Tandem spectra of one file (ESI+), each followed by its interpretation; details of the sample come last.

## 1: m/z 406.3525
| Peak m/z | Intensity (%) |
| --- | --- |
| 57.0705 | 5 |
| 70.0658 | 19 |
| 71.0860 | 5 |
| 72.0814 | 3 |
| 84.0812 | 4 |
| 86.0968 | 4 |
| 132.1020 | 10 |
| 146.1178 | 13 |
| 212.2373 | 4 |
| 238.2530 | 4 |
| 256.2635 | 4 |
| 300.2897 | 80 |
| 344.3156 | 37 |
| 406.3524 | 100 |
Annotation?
[M+H]+ of C22H47NO5; a weak lead is CCCCCCCCCCCCN(CCOCCO)CCOCCOCCO or something close to it. Likely class: Organonitrogen compounds. Retention 4.3 min.
Peak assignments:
- 406.3524 precursor
- 344.3156 C20H42NO3+
- 300.2897 C18H38NO2+
- 256.2635 C16H34NO+
- 212.2373 C14H30N+
- 146.1178 C7H16NO2+
- 132.1020 C6H14NO2+
- 86.0968 C5H12N+
- 84.0812 C5H10N+
- 72.0814 C4H10N+
- 71.0860 C5H11+
- 70.0658 C4H8N+
- 57.0705 C4H9+
Ranked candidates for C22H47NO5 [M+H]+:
- CCCCCCCCCCCCN(CCOCCO)CCOCCOCCO (70%)
- CCCCCCCCCCCCN(CCO)CCOCCOCCOCCO (3%)
- something else (27%)

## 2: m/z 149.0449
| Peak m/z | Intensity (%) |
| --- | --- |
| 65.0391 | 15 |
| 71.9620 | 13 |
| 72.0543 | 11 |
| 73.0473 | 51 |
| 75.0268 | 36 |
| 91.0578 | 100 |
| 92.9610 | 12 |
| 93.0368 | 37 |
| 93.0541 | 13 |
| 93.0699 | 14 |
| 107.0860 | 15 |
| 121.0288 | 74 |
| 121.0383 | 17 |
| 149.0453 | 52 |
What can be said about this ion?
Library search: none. Formula: undetermined. Retention 4.3 min.

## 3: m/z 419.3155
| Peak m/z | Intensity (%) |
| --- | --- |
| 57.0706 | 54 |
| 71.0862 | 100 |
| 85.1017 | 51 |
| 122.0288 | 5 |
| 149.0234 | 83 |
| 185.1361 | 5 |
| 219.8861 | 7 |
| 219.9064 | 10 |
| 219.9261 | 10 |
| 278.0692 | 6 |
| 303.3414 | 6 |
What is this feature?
Likely formula C26H42O4 ([M+H]+, ion C26H43O4+). Likely class: Benzene and substituted derivatives. Retention 4.4 min.
Peak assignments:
- 149.0234 C8H5O3+
- 85.1017 C6H13+
- 71.0862 C5H11+
- 57.0706 C4H9+
Ranked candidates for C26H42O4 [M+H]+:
- Diisononyl phthalate, CC(C)CCCCCCOC(=O)c1ccccc1C(=O)OCCCCCCC(C)C (30%)
- Bis(3,5,5-trimethylhexyl) phthalate, CC(CCOC(=O)c1ccccc1C(=O)OCCC(C)CC(C)(C)C)CC(C)(C)C (5%)
- bis(2,4-dimethylheptyl) benzene-1,2-dicarboxylate, CCCC(C)CC(C)COC(=O)c1ccccc1C(=O)OCC(C)CC(C)CCC (3%)
- something else (62%)

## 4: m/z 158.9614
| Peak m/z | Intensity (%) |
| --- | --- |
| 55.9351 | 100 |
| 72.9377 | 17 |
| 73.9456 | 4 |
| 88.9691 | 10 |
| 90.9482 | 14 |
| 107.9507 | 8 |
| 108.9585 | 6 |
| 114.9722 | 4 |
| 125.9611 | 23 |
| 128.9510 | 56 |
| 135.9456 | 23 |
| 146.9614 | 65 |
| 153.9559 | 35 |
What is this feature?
Likely inorganic or metal-containing ion. Retention 4.5 min.

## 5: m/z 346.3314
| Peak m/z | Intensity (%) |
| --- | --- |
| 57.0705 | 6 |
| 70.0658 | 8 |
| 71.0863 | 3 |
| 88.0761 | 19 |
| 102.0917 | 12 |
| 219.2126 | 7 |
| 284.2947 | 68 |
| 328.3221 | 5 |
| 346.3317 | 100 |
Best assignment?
[M+H]+ of C20H43NO3; a weak lead is 2-[2-(2-hydroxyethoxy)ethyl-tetradecylamino]ethanol, CCCCCCCCCCCCCCN(CCO)CCOCCO or something close to it. Retention 4.7 min.
Peak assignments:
- 346.3317 precursor
- 328.3221 C20H42NO2+
- 284.2947 C18H38NO+
- 102.0917 C5H12NO+
- 88.0761 C4H10NO+
- 71.0863 C5H11+
- 70.0658 C4H8N+
- 57.0705 C4H9+
Ranked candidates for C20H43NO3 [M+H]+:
- 2-[2-(2-hydroxyethoxy)ethyl-tetradecylamino]ethanol, CCCCCCCCCCCCCCN(CCO)CCOCCO (53%)
- something else (47%)

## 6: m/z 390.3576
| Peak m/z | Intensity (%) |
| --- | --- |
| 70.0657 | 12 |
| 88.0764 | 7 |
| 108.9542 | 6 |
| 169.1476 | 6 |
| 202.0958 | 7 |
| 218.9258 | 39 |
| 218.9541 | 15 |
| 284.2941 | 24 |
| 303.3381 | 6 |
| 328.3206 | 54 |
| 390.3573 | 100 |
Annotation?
Ion formula C22H48NO4+; adduct and structure open. A better scan would help confirm this. Retention 4.7 min.

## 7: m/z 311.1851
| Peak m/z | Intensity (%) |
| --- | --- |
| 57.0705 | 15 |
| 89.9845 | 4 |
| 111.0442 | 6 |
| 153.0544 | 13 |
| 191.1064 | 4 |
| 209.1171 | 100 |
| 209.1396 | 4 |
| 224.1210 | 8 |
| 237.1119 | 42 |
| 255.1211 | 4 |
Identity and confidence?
Likely formula C17H26O5 ([M+H]+, ion C17H27O5+). A better scan would help confirm this. Retention 4.8 min.
Peak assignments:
- 237.1119 C13H17O4+
- 209.1396 C9H21O5+
- 209.1171 C12H17O3+
- 191.1064 C12H15O2+
- 153.0544 C8H9O3+
- 111.0442 C6H7O2+
- 57.0705 C4H9+

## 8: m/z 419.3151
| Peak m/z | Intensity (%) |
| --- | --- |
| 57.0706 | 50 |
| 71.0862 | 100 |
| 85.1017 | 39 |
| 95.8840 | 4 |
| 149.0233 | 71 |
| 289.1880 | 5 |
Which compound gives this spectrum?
Likely formula C26H42O4 ([M+H]+, ion C26H43O4+). Likely class: Benzene and substituted derivatives. Retention 5.0 min.
Peak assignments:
- 149.0233 C8H5O3+
- 85.1017 C6H13+
- 71.0862 C5H11+
- 57.0706 C4H9+
Ranked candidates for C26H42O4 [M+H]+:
- Diisononyl phthalate, CC(C)CCCCCCOC(=O)c1ccccc1C(=O)OCCCCCCC(C)C (30%)
- Bis(3,5,5-trimethylhexyl) phthalate, CC(CCOC(=O)c1ccccc1C(=O)OCCC(C)CC(C)(C)C)CC(C)(C)C (5%)
- bis(2,4-dimethylheptyl) benzene-1,2-dicarboxylate, CCCC(C)CC(C)COC(=O)c1ccccc1C(=O)OCC(C)CC(C)CCC (3%)
- something else (62%)

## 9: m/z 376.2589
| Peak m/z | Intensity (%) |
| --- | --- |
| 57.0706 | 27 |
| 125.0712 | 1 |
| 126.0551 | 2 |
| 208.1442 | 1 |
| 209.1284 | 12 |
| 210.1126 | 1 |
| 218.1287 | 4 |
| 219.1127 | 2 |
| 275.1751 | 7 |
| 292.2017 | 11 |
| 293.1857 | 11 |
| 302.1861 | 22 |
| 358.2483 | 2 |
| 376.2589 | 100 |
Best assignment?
[M+H]+ of C21H33N3O3, probably CC(C)(C)C(=O)Nc1cc(NC(=O)C(C)(C)C)cc(NC(=O)C(C)(C)C)c1. Likely class: Benzene and substituted derivatives. Retention 5.0 min.
Peak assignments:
- 376.2589 precursor
- 302.1861 C17H24N3O2+
- 293.1857 C16H25N2O3+
- 292.2017 C16H26N3O2+ (*Nc1cc(NC(=O)C(C)(C)C)cc(NC(=O)C(C)(C)C)c1)
- 275.1751 C16H23N2O2+ (*c1cc(NC(=O)C(C)(C)C)cc(NC(=O)C(C)(C)C)c1)
- 219.1127 C12H15N2O2+
- 218.1287 C12H16N3O+
- 210.1126 C11H16NO3+
- 209.1284 C11H17N2O2+
- 208.1442 C11H18N3O+
- 126.0551 C6H8NO2+
- 125.0712 C6H9N2O+
- 57.0706 C4H9+ (*C(C)(C)C)
Ranked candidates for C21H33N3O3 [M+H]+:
- CC(C)(C)C(=O)Nc1cc(NC(=O)C(C)(C)C)cc(NC(=O)C(C)(C)C)c1 (75%)
- something else (25%)

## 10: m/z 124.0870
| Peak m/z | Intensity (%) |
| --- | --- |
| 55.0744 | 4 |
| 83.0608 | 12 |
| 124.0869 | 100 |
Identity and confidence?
Ion formula C6H10N3+; adduct and structure open. A better scan would help confirm this. Retention 5.0 min.
Peak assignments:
- 124.0869 precursor
- 83.0608 C4H7N2+

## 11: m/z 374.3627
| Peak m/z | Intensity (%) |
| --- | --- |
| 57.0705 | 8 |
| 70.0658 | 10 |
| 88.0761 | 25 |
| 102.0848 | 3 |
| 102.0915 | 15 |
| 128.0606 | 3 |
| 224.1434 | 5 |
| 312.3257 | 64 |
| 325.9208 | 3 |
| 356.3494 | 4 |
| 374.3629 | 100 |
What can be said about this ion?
[M+H]+ of C22H47NO3; a weak lead is 2-[hexadecyl-[2-(2-hydroxyethoxy)ethyl]amino]ethanol, CCCCCCCCCCCCCCCCN(CCO)CCOCCO or something close to it. Retention 5.1 min.
Peak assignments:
- 374.3629 precursor
- 312.3257 C20H42NO+
- 102.0915 C5H12NO+
- 88.0761 C4H10NO+
- 70.0658 C4H8N+
- 57.0705 C4H9+
Ranked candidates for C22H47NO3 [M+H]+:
- 2-[hexadecyl-[2-(2-hydroxyethoxy)ethyl]amino]ethanol, CCCCCCCCCCCCCCCCN(CCO)CCOCCO (60%)
- something else (40%)

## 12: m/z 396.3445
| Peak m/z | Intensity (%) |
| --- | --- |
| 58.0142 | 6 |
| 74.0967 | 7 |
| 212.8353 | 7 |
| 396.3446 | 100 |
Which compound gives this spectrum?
Ion formula C22H47NNaO3+; adduct and structure open. This ion alone may not settle the call. Retention 5.1 min.

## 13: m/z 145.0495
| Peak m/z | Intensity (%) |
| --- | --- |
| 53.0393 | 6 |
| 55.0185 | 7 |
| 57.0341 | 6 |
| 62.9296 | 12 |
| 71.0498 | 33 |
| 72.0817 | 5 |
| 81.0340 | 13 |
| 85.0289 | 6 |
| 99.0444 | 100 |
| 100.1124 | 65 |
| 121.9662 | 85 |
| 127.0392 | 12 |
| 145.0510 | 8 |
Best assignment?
Ion formula C6H9O4+; adduct and structure open. Possibly formed in the source. Some main peaks are unassigned, so the spectrum may be mixed. Retention 5.1 min.

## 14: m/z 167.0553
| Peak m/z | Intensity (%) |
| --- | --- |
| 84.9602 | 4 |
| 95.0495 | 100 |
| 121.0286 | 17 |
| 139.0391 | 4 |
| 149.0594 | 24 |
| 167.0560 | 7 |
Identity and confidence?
Ion formula probably C5H11O6+. Possibly formed in the source. Some main peaks are unassigned, so the spectrum may be mixed. Retention 5.1 min.

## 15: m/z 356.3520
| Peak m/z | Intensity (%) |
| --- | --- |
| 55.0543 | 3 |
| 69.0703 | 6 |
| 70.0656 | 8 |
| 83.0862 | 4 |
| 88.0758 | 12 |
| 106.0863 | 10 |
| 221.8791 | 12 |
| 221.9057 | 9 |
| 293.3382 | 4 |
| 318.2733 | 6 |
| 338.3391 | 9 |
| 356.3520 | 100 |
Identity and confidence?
Ion formula C22H46NO2+; adduct and structure open. Retention 5.2 min.
Peak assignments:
- 356.3520 precursor
- 106.0863 C4H12NO2+
- 88.0758 C4H10NO+
- 83.0862 C6H11+
- 70.0656 C4H8N+
- 69.0703 C5H9+
- 55.0543 C4H7+

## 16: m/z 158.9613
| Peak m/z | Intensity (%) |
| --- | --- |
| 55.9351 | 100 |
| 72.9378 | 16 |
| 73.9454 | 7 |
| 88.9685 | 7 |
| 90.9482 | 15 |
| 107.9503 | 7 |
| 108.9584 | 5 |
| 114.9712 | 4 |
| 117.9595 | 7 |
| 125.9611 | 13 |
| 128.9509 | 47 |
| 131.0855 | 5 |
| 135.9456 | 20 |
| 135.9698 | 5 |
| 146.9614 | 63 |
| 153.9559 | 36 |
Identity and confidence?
Likely inorganic or metal-containing ion. Retention 5.3 min.

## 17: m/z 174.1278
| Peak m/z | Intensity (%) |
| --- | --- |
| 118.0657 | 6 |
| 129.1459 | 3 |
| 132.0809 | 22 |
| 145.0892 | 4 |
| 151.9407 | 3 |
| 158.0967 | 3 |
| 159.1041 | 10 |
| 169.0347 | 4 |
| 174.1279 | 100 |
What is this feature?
[M+H]+ of C12H15N; best candidate, uncertain: 2,2,4-Trimethyl-1,2-dihydroquinoline, CC1=CC(C)(C)Nc2ccccc21. Likely class: Quinolines and derivatives. Retention 5.3 min.
Peak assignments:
- 174.1279 precursor
- 159.1041 C11H13N+•
- 158.0967 C11H12N+
- 145.0892 C10H11N+•
- 132.0809 C9H10N+
- 118.0657 C8H8N+
Ranked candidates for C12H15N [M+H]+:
- 2,2,4-Trimethyl-1,2-dihydroquinoline, CC1=CC(C)(C)Nc2ccccc21 (65%)
- something else (35%)

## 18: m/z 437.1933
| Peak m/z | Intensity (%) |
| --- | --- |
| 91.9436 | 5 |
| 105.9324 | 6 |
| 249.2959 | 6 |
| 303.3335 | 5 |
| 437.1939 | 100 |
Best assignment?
Ion formula probably C24H30NaO6+. A better scan would help confirm this. Retention 5.3 min.

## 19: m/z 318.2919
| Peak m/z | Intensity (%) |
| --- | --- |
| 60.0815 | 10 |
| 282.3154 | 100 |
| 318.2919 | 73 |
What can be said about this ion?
Ion formula probably C19H41ClN+. Retention 5.4 min.
Peak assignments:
- 318.2919 precursor
- 282.3154 C19H40N+
- 60.0815 C3H10N+

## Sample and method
Organisms in the study include: Botrytis cinerea, Bacillus subtilis
Instrument: Q Exactive HF
This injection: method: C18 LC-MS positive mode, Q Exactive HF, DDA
Dataset: Botrytis-Bacillus - Interaction
